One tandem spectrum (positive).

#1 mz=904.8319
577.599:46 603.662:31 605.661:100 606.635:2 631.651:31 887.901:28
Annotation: Best ion formula, uncertain: C57H110NO6+. This scan alone may not settle the call. Eluted at 28.9 min.

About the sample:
Organism or sample type: Homo sapiens
MS platform: LTQ Orbitrap Velos
Strain: HEK293T cell line
Genotype: ZIKV NS4B expression
Method: positive ion mode lipidomics, LC-MS/MS
Material: cultured cells (lipid extract)
Dataset: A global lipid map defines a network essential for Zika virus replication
Keywords: lipidomics, Zika virus
MassIVE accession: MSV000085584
